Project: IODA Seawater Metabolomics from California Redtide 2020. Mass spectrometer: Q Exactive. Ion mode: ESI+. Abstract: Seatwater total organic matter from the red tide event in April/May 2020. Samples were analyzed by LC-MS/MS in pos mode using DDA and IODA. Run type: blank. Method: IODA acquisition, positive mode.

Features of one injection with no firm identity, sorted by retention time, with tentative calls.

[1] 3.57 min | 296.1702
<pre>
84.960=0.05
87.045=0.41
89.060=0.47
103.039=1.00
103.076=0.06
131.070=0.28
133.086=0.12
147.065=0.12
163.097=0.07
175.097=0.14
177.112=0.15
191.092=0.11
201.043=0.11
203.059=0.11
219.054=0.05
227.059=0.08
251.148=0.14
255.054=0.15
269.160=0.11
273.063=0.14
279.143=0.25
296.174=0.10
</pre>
Losses from the precursor: NH3 to 279.143, HCN to 269.160, CH3NO to 251.148. [M+NH4]+ of C12H22O7; best candidate, uncertain: 1,4,7,10,13,16-hexaoxacyclooctadecan-2-one, O=C1COCCOCCOCCOCCOCCO1. (p = 0.64).
Possible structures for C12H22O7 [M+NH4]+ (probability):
- 64% 1,4,7,10,13,16-hexaoxacyclooctadecan-2-one, O=C1COCCOCCOCCOCCOCCO1
- 36% other

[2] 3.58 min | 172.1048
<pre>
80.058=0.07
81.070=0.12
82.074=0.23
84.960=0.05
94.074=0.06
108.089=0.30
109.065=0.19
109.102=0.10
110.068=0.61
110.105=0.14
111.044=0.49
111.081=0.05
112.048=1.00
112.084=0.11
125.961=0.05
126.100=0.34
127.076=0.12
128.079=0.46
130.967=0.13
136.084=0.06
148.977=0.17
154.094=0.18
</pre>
Losses from the precursor: H2O to 154.094, CH2O2 to 126.100, C2H4O2 to 112.084, CH2O2 + H2O to 108.089. By mass alone: 109.102 C8H13+. No formula scored well. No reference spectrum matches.

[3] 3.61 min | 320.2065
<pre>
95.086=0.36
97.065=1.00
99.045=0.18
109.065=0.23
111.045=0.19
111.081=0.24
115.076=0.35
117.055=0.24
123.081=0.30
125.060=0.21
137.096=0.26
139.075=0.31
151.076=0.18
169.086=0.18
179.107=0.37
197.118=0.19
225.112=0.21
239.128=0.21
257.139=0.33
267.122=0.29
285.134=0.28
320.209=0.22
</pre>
Best ion formula, uncertain: C15H30NO6+. The call may need more than this one scan. (p = 0.60)

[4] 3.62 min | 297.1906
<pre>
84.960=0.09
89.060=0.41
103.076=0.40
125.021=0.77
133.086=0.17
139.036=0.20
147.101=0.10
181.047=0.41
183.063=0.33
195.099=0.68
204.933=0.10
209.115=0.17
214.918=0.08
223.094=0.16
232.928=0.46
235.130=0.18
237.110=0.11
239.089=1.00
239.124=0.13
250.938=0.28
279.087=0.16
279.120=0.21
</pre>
Best ion formula, uncertain: C13H29O7+.

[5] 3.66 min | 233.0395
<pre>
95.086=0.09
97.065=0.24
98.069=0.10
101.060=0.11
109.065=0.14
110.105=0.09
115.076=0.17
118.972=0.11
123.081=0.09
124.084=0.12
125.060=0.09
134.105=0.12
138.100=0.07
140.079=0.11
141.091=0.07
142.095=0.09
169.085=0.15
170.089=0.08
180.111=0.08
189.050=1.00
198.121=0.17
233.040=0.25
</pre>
Losses from the precursor: CO2 to 189.050. No formula scored well. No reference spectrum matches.

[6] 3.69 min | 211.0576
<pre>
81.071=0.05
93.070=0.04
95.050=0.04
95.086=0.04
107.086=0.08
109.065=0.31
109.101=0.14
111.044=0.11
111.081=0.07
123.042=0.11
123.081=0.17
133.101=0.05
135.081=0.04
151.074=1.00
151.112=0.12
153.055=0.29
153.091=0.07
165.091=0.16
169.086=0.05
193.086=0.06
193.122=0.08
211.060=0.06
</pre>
By mass alone: 81.071 C6H9+. No formula scored well. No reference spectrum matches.

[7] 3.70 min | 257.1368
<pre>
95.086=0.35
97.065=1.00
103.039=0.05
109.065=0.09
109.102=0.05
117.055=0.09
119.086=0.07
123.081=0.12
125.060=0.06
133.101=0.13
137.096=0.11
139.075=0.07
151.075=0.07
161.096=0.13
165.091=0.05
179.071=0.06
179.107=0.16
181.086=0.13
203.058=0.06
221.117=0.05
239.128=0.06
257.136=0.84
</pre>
By mass alone: 133.101 C10H13+, 119.086 C9H11+, 117.055 C5H9O3+, 103.039 C4H7O3+, 95.086 C7H11+. Formula candidates: C13H21O5+ (96% of fragment height). The first would be C13H20O5 as [M+H]+. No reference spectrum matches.

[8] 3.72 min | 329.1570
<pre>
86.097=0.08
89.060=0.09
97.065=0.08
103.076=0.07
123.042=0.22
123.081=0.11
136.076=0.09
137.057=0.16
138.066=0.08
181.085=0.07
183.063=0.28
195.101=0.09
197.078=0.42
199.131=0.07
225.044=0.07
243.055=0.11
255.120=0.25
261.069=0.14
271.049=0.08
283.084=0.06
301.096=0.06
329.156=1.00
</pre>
By mass alone: 103.076 C5H11O2+, 89.060 C4H9O2+, 86.097 C5H12N+. No formula scored well. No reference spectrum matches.

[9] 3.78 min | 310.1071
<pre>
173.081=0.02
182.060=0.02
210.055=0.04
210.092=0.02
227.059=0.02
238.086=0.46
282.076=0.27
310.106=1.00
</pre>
Losses from the precursor: C2H4 to 282.076. Best ion formula, uncertain: C18H16NO4+. (p = 0.58)

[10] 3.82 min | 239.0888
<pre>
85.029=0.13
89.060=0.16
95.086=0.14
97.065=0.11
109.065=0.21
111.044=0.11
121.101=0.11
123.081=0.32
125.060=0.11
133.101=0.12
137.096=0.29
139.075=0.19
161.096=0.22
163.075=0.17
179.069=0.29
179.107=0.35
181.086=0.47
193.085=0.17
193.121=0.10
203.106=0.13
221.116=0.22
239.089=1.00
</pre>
Losses from the precursor: C2H4O2 to 179.069. Best ion formula, uncertain: C10H16NaO5+. (p = 0.78)

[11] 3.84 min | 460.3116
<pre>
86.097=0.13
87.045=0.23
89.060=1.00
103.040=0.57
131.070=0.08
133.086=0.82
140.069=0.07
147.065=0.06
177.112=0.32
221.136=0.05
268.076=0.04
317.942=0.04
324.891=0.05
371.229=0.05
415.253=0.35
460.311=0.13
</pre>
[M+NH4]+ of C20H42O10; best candidate, uncertain: PEG-10EO, CCOCCOCCOCCOCCOCCOCCOCCOCCOCCO. Class: Organooxygen compounds. (p = 0.52).
Possible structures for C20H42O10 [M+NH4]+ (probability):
- 52% PEG-10EO, CCOCCOCCOCCOCCOCCOCCOCCOCCOCCO
- 48% other

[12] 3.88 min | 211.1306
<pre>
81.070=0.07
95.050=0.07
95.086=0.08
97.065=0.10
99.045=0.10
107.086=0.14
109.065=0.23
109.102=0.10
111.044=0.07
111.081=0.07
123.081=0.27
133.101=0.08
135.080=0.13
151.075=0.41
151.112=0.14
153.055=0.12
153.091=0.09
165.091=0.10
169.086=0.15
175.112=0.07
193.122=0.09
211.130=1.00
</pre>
Best ion formula, uncertain: C10H20NaO3+. The call may need more than this one scan. (p = 0.79)

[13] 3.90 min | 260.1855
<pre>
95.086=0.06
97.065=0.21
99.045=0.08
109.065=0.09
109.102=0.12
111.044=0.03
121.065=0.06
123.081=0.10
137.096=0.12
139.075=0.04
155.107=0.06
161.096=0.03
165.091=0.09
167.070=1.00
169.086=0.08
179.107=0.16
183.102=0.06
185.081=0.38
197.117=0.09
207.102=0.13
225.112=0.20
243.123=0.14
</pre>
C13H26NO4+; most likely C13H22O4 as [M+NH4]+. No structure assigned. Some main peaks are unassigned, so the spectrum may be mixed.

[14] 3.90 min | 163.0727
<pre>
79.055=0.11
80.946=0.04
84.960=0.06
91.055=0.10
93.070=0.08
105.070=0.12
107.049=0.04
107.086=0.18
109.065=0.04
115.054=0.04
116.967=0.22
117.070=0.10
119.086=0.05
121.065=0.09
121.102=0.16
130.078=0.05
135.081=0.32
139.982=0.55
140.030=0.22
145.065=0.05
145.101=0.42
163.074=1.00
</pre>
Best ion formula, uncertain: C8H12NaO2+. May be an in-source fragment.

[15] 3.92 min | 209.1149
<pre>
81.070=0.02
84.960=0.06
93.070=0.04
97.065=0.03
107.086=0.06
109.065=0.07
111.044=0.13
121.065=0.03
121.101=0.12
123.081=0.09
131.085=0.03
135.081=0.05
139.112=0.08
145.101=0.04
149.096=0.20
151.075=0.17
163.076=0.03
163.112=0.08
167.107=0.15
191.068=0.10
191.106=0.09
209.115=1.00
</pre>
Losses from the precursor: H2O to 191.106. Best ion formula, uncertain: C10H18NaO3+. (p = 0.55)

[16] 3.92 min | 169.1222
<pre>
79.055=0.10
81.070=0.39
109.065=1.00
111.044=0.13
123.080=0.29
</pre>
C10H17O2+; most likely C10H16O2 as [M+H]+. No structure assigned. (p = 0.88).
Possible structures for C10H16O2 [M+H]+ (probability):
- 5% diosphenol, CC1=C(O)C(=O)C(C(C)C)CC1
- 5% Geranic acid, CC(C)=CCCC(C)=CC(=O)O
- 4% Massoia lactone, CCCCCC1CC=CC(=O)O1
- 86% other

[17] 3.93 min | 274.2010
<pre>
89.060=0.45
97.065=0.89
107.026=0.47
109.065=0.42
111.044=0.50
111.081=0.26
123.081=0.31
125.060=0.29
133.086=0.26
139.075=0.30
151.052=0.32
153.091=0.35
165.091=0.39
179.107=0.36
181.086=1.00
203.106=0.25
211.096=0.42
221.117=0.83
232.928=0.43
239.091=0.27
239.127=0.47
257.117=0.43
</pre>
C14H28NO4+; most likely C14H24O4 as [M+NH4]+. No structure assigned. Some main peaks are unassigned, so the spectrum may be mixed.

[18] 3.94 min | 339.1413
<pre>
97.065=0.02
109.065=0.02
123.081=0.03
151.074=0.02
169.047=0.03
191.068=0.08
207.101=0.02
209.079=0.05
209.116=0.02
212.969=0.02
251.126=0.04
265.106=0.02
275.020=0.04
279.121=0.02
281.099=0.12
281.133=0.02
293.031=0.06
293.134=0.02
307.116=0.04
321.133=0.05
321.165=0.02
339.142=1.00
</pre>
Losses from the precursor: H2O to 321.133, CH4O to 307.116, C2H4O2 to 279.121, C5H8O4 to 207.101. C15H24NaO7+; most likely C15H24O7 as [M+Na]+. No structure assigned. (p = 0.86)

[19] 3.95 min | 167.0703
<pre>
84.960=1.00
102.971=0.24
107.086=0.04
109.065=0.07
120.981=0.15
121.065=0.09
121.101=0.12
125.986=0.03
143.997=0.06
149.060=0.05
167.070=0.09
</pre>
C9H11O3+; most likely C9H10O3 as [M+H]+. No structure assigned. Some main peaks are unassigned, so the spectrum may be mixed.

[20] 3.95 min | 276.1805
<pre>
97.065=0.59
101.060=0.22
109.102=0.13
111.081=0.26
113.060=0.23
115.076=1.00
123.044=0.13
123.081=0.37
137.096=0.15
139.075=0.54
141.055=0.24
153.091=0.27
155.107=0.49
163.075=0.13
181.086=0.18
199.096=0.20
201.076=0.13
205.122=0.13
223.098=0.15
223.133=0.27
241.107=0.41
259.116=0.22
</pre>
C13H26NO5+; most likely C13H22O5 as [M+NH4]+. No structure assigned. (p = 0.85)

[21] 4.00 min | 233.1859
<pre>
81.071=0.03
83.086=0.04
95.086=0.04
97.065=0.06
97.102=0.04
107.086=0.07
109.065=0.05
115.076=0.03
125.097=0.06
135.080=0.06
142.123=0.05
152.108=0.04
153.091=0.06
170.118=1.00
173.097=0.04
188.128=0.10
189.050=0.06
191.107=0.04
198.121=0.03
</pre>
Losses from the precursor: C2H7N to 188.128. C11H25N2O3+; most likely C11H21NO3 as [M+NH4]+. No structure assigned. (p = 0.83).
Possible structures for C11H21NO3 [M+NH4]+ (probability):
- 11% ethyl 9-amino-9-oxononanoate, CCOC(=O)CCCCCCCC(N)=O
- 89% other

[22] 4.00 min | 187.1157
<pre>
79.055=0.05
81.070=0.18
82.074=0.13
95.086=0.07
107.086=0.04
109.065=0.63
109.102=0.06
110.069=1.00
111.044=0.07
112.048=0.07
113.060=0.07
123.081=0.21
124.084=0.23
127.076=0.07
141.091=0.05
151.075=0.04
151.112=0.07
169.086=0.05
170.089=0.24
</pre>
Losses from the precursor: NH3 to 170.089. Ion formula C9H16NO3+; adduct and structure open. The selected precursor is its M+1 isotope peak.
